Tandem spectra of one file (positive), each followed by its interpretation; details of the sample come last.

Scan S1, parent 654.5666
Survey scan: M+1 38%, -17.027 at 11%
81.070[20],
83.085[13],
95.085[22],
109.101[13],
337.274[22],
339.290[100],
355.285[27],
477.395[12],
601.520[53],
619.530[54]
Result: Likely formula C39H72O6 ([M+NH4]+, ion C39H76NO6+). Observed at 435 s. Collision energy 35.
Peak assignments: m/z 81.070 C6H9+ | m/z 83.085 C6H11+ | m/z 95.085 C7H11+ | m/z 109.101 C8H13+ | m/z 337.274 C21H37O3+ | m/z 339.290 C21H39O3+ | m/z 355.285 C21H39O4+ | m/z 601.520 C39H69O4+ loss of 2 H2O + NH3 | m/z 619.530 C39H71O5+ loss of H2O + NH3

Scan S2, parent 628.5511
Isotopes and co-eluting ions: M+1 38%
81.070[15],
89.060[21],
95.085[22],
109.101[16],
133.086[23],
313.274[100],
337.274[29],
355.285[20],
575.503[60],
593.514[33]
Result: Likely formula C37H70O6 ([M+NH4]+, ion C37H74NO6+). Observed at 436 s. Collision energy 35.
Peak assignments: m/z 81.070 C6H9+ | m/z 95.085 C7H11+ | m/z 109.101 C8H13+ | m/z 313.274 C19H37O3+ | m/z 337.274 C21H37O3+ | m/z 355.285 C21H39O4+ | m/z 575.503 C37H67O4+ loss of 2 H2O + NH3 | m/z 593.514 C37H69O5+ loss of H2O + NH3

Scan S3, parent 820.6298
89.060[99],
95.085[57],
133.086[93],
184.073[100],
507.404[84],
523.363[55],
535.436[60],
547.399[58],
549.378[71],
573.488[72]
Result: Small ions: 95.085 C7H11+, 89.060 C4H9O2+. The spectrum may be mixed. Observed at 435 s. Collision energy 35.

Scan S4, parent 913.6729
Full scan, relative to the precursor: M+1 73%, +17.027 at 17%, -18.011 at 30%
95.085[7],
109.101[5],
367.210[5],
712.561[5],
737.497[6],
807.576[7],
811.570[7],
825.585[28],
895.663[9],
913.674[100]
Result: Precursor loses H2O to 895.663. Small ions: 109.101 C8H13+, 95.085 C7H11+. Observed at 432 s. Collision energy 35.

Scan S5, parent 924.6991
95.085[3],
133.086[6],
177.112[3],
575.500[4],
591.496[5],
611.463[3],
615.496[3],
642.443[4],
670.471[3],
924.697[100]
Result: Small ions: 95.085 C7H11+. The spectrum may be mixed. Observed at 435 s. Collision energy 35.

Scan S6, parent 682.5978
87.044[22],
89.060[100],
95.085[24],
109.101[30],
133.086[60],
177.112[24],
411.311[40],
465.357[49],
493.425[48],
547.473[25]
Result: Likely formula C41H76O6 ([M+NH4]+, ion C41H80NO6+). The spectrum may be mixed. Observed at 433 s. Collision energy 35.
Peak assignments: m/z 87.044 C4H7O2+ | m/z 95.085 C7H11+ | m/z 109.101 C8H13+ | m/z 411.311 C24H43O5+ | m/z 493.425 C31H57O4+

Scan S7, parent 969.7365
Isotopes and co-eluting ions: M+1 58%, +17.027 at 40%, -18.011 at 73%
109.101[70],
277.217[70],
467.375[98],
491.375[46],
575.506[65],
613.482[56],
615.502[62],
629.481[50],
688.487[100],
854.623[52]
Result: Small ions: 109.101 C8H13+. Observed at 434 s. Collision energy 35.

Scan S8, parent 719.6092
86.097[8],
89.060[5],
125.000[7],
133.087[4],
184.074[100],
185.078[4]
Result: Likely formula C40H83N2O6P ([M+H]+, ion C40H84N2O6P+). The spectrum may be mixed. Observed at 435 s. Collision energy 35.
Peak assignments: m/z 86.097 C5H12N+ | m/z 125.000 C2H6O4P+ | m/z 184.074 C12H10NO+

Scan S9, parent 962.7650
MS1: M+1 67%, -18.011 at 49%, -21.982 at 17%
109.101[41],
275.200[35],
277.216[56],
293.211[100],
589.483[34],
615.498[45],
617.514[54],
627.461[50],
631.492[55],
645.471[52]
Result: Small ions: 109.101 C8H13+. Observed at 436 s. Collision energy 35.

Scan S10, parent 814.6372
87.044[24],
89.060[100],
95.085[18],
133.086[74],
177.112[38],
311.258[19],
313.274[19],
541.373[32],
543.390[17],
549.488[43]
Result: Small ions: 95.085 C7H11+, 89.060 C4H9O2+, 87.044 C4H7O2+. The spectrum may be mixed. Observed at 435 s. Collision energy 35.

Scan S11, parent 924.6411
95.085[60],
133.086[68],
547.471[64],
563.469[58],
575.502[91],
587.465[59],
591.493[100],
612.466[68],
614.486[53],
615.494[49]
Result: Small ions: 95.085 C7H11+. The spectrum may be mixed. Observed at 434 s. Collision energy 35.

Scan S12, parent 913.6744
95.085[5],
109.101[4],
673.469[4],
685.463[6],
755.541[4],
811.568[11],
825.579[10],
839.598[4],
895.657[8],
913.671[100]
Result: Small ions: 109.101 C8H13+, 95.085 C7H11+. The spectrum may be mixed. Observed at 436 s. Collision energy 35.

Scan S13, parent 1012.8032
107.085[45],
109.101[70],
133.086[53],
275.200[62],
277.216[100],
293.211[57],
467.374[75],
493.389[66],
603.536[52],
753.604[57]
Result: A weak lead: Hex2Cer 46:1;O2, C58H111NO13, [M+H-H2O]+. Observed at 435 s. Collision energy 35.
Peak assignments: m/z 107.085 C8H11+ | m/z 109.101 C8H13+ | m/z 275.200 C18H27O2+ | m/z 277.216 C18H29O2+ | m/z 293.211 C18H29O3+ | m/z 467.374 C28H51O5+ | m/z 493.389 C30H53O5+ | m/z 603.536 C39H71O4+

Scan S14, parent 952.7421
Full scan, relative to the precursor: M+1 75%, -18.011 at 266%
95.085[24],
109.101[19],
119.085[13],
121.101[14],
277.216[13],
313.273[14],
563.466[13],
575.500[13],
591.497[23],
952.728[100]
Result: Small ions: 121.101 C9H13+, 119.085 C9H11+, 109.101 C8H13+, 95.085 C7H11+. Observed at 431 s. Collision energy 35.

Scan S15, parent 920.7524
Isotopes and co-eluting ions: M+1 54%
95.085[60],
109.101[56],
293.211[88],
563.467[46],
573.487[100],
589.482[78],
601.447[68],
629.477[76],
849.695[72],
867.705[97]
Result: Tentative composition C55H102NO9+. Observed at 435 s. Collision energy 35.
Peak assignments: m/z 95.085 C7H11+ | m/z 109.101 C8H13+ | m/z 293.211 C18H29O3+ | m/z 563.467 C35H63O5+ | m/z 573.487 C37H65O4+ | m/z 589.482 C37H65O5+ | m/z 849.695 C55H93O6+ loss of H9NO3 | m/z 867.705 C55H95O7+ loss of 2 H2O + NH3

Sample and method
Organism: Homo sapiens
Acquired on: Obitrap ID-X Tribrid
Run details: material: tibial bone; clinical group: deceased body donor; time: 2-10 days (fresh, pre-placement); decomposition stage: Fresh; method: reversed-phase C18, positive ESI, lipidomics
Project: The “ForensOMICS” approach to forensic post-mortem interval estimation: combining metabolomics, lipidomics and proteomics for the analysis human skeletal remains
